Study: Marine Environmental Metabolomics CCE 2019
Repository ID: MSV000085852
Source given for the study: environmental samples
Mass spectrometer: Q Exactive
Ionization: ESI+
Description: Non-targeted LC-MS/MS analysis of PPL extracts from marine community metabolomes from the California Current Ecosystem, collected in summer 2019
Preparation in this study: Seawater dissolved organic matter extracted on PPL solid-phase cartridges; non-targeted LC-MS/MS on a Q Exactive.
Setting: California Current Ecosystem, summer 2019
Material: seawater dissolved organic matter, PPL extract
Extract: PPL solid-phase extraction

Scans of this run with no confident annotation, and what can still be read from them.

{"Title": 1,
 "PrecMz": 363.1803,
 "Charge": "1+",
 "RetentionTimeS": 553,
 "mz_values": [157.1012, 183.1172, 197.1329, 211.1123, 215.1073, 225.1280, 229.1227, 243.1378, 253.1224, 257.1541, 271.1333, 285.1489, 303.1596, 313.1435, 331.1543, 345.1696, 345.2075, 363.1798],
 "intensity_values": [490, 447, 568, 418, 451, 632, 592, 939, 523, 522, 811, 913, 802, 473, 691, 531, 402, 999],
 "label": ["C12H13+", "C14H15+", "C15H17+", "C15H15O+", "C14H15O2+", "C16H17O+", "C15H17O2+", "", "C17H17O2+", "C17H21O2+", "C17H19O3+", "C18H21O3+", "C18H23O4+", "C19H21O4+", "C19H23O5+", "C20H25O5+", "", "C20H27O6+ precursor"]}
Call: C20H27O6+; most likely C20H26O6 as [M+H]+. No structure assigned. Estimated probability 0.88.

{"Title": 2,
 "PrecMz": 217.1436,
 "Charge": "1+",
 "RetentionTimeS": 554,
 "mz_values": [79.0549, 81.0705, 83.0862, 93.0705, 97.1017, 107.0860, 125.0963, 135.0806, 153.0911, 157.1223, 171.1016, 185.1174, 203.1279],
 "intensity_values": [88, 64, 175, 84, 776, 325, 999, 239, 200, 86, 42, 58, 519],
 "label": ["C6H7+", "C6H9+", "C6H11+", "C7H9+", "C7H13+", "C8H11+", "C8H13O+", "C9H11O+", "C9H13O2+", "C9H17O2+ (*CCCCCCCC(=O)OC)", "C9H15O3+", "C10H17O3+", "C10H19O4+"]}
Call: Likely Dimethyl azelate, COC(=O)CCCCCCCC(=O)OC (C11H20O4, [M+H]+). Likely class: Fatty Acyls. Estimated probability 0.71.
Ranked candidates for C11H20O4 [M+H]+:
- 0.71 Dimethyl azelate, COC(=O)CCCCCCCC(=O)OC
- 0.04 10-Methoxy-10-oxodecanoic acid, COC(=O)CCCCCCCCC(=O)O
- 0.25 none of these

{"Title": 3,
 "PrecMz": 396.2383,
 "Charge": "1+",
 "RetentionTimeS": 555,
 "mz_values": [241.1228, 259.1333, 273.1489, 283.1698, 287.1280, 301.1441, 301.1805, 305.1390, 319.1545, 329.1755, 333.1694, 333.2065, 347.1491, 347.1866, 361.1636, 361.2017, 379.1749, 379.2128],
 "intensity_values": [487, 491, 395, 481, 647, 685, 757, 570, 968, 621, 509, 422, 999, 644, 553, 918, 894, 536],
 "label": ["", "", "", "C19H23O2+", "", "C18H21O4+", "C19H25O3+", "", "C18H23O5+", "C20H25O4+", "", "C20H29O4+", "", "C20H27O5+", "", "C21H29O5+", "", "C21H31O6+"]}
Call: C21H34NO6+; most likely C21H30O6 as [M+NH4]+. No structure assigned. Estimated probability 0.93.

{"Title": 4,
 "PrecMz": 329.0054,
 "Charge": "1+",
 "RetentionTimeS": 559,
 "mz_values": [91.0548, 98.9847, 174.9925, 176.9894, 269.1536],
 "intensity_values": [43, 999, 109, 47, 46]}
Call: Ion formula probably C9H19Cl3O4P+. What was isolated is the M+2 isotope of that ion.

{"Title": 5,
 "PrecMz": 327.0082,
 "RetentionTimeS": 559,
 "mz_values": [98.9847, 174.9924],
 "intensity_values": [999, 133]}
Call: Ion formula probably C9H19Cl3O4P+.

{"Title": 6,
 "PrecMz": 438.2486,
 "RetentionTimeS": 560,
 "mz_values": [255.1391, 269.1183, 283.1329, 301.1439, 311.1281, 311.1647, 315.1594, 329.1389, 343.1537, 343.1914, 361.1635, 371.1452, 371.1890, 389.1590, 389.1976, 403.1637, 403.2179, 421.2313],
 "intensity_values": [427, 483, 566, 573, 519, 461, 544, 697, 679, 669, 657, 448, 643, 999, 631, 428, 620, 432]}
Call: Ion formula probably C23H36NO7+. Another ion of the same compound would help confirm this.

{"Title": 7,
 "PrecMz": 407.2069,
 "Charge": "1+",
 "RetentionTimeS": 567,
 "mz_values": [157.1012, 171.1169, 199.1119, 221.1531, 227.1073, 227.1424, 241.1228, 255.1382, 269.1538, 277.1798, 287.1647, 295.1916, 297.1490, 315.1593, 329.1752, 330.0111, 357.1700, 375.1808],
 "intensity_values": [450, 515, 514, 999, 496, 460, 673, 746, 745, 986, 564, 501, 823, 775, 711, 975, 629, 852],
 "label": ["C12H13+", "C13H15+", "C14H15O+", "", "C15H15O2+", "", "C16H17O2+", "C17H19O2+", "C18H21O2+", "C17H25O3+", "C18H23O3+", "C17H27O4+", "C19H21O3+", "C19H23O4+", "C20H25O4+", "", "C21H25O5+", "C21H27O6+"]}
Call: Ion formula probably C22H31O7+. Estimated probability 0.62.

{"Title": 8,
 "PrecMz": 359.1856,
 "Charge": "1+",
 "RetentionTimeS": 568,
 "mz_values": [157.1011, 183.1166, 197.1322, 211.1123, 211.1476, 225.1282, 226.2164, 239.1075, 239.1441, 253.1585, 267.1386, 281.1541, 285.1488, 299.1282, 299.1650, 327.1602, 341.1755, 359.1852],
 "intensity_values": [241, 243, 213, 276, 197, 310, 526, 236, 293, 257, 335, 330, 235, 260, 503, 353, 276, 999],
 "label": ["C12H13+", "C14H15+", "", "C15H15O+", "", "C16H17O+", "", "C16H15O2+", "C17H19O+", "", "C18H19O2+", "C19H21O2+", "C18H21O3+", "C18H19O4+", "C19H23O3+", "C20H23O4+", "C21H25O4+", "C21H27O5+ precursor"]}
Call: The ion is C21H27O5+. Estimated probability 1.00.

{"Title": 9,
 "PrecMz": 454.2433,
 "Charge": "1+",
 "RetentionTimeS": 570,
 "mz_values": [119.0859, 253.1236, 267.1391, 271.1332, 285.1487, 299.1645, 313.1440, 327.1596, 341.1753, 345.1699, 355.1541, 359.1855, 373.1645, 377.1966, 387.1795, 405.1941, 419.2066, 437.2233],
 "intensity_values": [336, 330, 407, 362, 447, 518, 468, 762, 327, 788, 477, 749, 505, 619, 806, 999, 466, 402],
 "label": ["C9H11+", "", "", "", "", "", "", "C20H23O4+", "C21H25O4+", "C20H25O5+", "C21H23O5+", "C21H27O5+", "C21H25O6+", "C21H29O6+", "", "", "C23H31O7+", ""]}
Call: C23H36NO8+; most likely C23H32O8 as [M+NH4]+. No structure assigned. Estimated probability 0.97.

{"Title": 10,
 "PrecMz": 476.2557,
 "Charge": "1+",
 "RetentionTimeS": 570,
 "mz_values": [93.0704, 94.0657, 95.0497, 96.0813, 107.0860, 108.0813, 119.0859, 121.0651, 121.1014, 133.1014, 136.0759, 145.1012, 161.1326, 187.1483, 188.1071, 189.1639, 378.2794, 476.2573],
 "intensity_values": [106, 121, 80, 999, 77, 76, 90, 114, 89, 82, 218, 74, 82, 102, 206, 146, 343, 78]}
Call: Neutral losses: H3PO4 to 378.2794. Low-mass fragments fit 161.1326 C12H17+, 145.1012 C11H13+, 133.1014 C10H13+, 121.1014 C9H13+, 121.0651 C8H9O+, 119.0859 C9H11+, 108.0813 C7H10N+, 107.0860 C8H11+, 96.0813 C6H10N+, 95.0497 C6H7O+, 94.0657 C6H8N+, 93.0704 C7H9+. Ranked ion formulas (unconfirmed): C26H39NO5P+ (100% of fragment height).

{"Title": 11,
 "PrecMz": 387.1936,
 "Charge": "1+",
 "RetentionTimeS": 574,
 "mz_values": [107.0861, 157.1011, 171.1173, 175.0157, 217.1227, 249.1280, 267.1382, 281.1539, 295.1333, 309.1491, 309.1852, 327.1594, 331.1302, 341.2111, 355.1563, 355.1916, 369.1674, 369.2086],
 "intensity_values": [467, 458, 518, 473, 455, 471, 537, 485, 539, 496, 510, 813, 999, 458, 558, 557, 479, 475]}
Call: Ion formula probably C21H32KO4+. A better scan would help confirm this.

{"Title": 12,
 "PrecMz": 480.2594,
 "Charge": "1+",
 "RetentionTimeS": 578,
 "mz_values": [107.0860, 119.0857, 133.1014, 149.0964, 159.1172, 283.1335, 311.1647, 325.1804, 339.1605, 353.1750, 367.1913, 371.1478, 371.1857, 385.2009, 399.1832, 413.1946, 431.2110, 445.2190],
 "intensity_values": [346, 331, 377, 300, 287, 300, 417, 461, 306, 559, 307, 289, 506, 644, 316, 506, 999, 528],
 "label": ["C8H11+", "C9H11+", "C10H13+", "C10H13O+", "C12H15+", "", "", "", "", "C22H25O4+", "C23H27O4+", "", "C22H27O5+", "C23H29O5+", "C23H27O6+", "", "", ""]}
Call: C25H38NO8+; most likely C25H34O8 as [M+NH4]+. No structure assigned. Estimated probability 0.97.

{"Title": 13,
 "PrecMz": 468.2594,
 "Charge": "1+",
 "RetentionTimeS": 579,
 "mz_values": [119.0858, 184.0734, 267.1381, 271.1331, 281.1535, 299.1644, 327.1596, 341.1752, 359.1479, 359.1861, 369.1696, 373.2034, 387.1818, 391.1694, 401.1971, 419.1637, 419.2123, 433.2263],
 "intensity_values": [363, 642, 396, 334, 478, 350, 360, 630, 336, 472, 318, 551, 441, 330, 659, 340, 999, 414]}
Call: Low-mass fragments fit 119.0858 C9H11+.

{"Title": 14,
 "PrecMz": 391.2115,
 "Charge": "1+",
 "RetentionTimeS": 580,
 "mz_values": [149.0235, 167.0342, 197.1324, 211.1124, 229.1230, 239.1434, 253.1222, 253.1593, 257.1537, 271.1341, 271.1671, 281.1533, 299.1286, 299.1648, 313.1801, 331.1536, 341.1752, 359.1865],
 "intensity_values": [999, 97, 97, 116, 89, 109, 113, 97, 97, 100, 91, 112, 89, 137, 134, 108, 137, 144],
 "label": ["C8H5O3+", "C8H7O4+", "C15H17+", "C15H15O+", "C15H17O2+", "C17H19O+", "", "C18H21O+", "C17H21O2+", "C17H19O3+", "", "", "", "C19H23O3+", "C20H25O3+", "", "C21H25O4+", "C21H27O5+"]}
Call: C22H31O6+; most likely C22H30O6 as [M+H]+. No structure assigned. Estimated probability 0.85.

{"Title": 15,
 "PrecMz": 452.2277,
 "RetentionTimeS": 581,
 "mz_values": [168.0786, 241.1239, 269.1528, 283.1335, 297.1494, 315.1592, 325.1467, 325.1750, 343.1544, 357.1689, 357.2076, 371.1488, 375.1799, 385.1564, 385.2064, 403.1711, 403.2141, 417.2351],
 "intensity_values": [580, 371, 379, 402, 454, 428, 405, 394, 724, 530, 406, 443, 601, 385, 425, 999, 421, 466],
 "label": ["C9H12O3+•", "C16H17O2+", "", "", "", "C19H23O4+", "", "", "C20H23O5+", "", "C22H29O4+", "", "", "", "", "", "", ""]}
Call: The ion is C23H34NO8+. Likely class: Prenol lipids. Estimated probability 1.00.

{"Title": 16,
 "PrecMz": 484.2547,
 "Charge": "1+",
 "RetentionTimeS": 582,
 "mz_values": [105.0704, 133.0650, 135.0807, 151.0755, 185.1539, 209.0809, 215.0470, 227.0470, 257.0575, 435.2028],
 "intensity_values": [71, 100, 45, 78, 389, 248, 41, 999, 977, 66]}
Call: The ion is C24H38NO9+. A better scan would help confirm this.

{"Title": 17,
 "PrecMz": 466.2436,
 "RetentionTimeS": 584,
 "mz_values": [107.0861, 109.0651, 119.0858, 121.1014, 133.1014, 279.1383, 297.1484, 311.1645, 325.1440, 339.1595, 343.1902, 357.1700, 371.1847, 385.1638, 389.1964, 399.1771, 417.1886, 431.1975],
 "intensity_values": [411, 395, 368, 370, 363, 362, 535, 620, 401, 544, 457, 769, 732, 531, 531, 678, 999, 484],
 "label": ["C8H11+", "C7H9O+", "C9H11+", "C9H13+", "C10H13+", "", "", "", "", "C21H23O4+", "", "C21H25O5+", "", "", "C22H29O6+", "", "", ""]}
Call: C24H36NO8+; most likely C24H32O8 as [M+NH4]+. No structure assigned. Estimated probability 0.95.

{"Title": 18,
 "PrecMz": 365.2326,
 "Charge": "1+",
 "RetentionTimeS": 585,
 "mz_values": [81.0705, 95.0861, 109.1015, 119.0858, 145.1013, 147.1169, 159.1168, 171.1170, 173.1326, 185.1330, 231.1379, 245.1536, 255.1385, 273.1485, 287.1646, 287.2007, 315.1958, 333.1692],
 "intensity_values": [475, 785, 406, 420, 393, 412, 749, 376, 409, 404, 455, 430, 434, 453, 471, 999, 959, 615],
 "label": ["C6H9+", "C7H11+", "C8H13+", "C9H11+", "C11H13+", "C11H15+", "C12H15+", "C13H15+", "C13H17+", "C14H17+", "C15H19O2+", "C16H21O2+", "", "", "C18H23O3+", "C19H27O2+", "C20H27O3+", ""]}
Call: C21H33O5+; most likely C21H32O5 as [M+H]+. No structure assigned. Estimated probability 0.82.

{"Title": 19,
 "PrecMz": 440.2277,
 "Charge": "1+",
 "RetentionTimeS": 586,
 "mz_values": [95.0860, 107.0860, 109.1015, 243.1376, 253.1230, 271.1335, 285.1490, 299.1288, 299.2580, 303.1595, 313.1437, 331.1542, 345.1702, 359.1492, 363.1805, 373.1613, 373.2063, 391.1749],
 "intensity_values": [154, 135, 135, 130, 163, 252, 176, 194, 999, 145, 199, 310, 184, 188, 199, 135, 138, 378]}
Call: C22H34NO8+; most likely C22H30O8 as [M+NH4]+. No structure assigned.

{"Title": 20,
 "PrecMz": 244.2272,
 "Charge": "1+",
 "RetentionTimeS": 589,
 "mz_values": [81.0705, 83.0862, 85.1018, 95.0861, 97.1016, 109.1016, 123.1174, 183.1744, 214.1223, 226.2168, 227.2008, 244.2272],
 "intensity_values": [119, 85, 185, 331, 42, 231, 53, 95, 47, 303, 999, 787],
 "label": ["C6H9+", "C6H11+", "C6H13+", "C7H11+", "C7H13+", "C8H13+", "C9H15+", "C12H23O+", "", "C14H28NO+", "C14H27O2+", "C14H30NO2+ precursor"]}
Call: [M+H]+ of C14H29NO2; a weak lead is N-lauroylethanolamine, CCCCCCCCCCCC(=O)NCCO or something close to it. Likely class: Organonitrogen compounds. Estimated probability 0.52.
Ranked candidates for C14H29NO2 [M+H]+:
- 0.52 N-lauroylethanolamine, CCCCCCCCCCCC(=O)NCCO
- 0.11 N-(3-hydroxypropyl)undecanamide, CCCCCCCCCCC(=O)NCCCO
- 0.05 2-aminoethyl dodecanoate, CCCCCCCCCCCC(=O)OCCN
- 0.32 none of these

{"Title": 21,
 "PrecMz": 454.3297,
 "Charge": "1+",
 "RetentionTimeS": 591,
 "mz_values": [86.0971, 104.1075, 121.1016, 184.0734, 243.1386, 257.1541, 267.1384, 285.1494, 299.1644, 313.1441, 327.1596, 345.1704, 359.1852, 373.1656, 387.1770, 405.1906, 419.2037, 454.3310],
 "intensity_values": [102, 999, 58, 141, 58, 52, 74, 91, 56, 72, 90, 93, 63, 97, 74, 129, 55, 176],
 "label": ["C5H12N+", "C5H14NO+", "C9H13+", "C5H15NO4P+", "", "", "", "", "", "", "", "", "", "", "", "", "", "C22H49NO6P+ precursor"]}
Call: Probably LPC O-14:0, C22H48NO6P, as [M+H]+. A better scan would help confirm this. Estimated probability 0.74.

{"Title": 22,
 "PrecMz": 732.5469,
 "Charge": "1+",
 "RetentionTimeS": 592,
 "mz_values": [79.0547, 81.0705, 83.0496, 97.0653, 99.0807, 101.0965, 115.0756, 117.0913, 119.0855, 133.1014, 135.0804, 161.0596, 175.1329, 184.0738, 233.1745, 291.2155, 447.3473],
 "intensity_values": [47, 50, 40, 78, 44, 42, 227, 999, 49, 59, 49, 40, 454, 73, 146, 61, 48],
 "label": ["C6H7+", "C6H9+", "C5H7O+", "C6H9O+", "C6H11O+", "C6H13O+", "C6H11O2+", "C6H13O2+", "C9H11+", "C10H13+", "C9H11O+", "C10H9O2+", "C9H19O3+", "", "", "", ""]}
Call: [M+NH4]+ of C36H74O13; best candidate, uncertain: PPG (12), CC(O)COC(C)COC(C)COC(C)COC(C)COC(C)COC(C)COC(C)COC(C)COC(C)COC(C)COC(C)CO. Likely class: Organooxygen compounds. Estimated probability 0.66.
Ranked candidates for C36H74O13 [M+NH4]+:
- 0.66 PPG (12), CC(O)COC(C)COC(C)COC(C)COC(C)COC(C)COC(C)COC(C)COC(C)COC(C)COC(C)COC(C)CO
- 0.05 OCCCOCCCOCCCOCCCOCCCOCCCOCCCOCCCOCCCOCCCOCCCOCCCO
- 0.29 none of these

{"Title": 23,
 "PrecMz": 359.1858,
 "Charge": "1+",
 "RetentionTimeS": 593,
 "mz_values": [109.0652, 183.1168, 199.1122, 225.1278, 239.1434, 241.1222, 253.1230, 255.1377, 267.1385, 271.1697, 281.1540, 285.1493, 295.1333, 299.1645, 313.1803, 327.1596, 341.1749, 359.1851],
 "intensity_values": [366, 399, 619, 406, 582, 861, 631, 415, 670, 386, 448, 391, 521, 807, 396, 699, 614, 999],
 "label": ["C7H9O+", "C14H15+", "C14H15O+", "C16H17O+", "C17H19O+", "", "C17H17O2+", "", "C18H19O2+", "C18H23O2+", "C19H21O2+", "C18H21O3+", "C19H19O3+", "C19H23O3+", "C20H25O3+", "C20H23O4+", "C21H25O4+", "C21H27O5+ precursor"]}
Call: The ion is C21H27O5+. Estimated probability 1.00.

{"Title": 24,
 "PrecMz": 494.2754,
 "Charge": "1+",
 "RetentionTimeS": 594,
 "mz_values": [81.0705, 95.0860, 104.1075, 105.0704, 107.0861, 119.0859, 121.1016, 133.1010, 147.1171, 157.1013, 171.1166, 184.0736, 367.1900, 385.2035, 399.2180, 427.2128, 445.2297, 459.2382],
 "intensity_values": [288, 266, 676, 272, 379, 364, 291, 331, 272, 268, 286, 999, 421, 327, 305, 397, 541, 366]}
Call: Low-mass fragments fit 157.1013 C12H13+, 147.1171 C11H15+, 121.1016 C9H13+, 119.0859 C9H11+, 107.0861 C8H11+, 105.0704 C8H9+, 104.1075 C5H14NO+, 95.0860 C7H11+, 81.0705 C6H9+.

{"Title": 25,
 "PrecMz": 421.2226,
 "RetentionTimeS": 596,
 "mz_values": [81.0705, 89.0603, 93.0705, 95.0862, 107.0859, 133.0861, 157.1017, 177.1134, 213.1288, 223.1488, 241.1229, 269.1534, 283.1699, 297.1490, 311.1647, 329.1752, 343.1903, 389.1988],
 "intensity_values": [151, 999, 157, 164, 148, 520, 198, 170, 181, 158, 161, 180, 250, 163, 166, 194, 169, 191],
 "label": ["C6H9+", "C4H9O2+", "C7H9+", "C7H11+", "C8H11+", "C6H13O3+", "C12H13+", "C8H17O4+", "C15H17O+", "C17H19+", "C16H17O2+", "", "C19H23O2+", "", "C20H23O3+", "C20H25O4+", "C21H27O4+", "C22H29O6+"]}
Call: Ion formula probably C23H33O7+. Another ion of the same compound would help confirm this. Estimated probability 0.84.
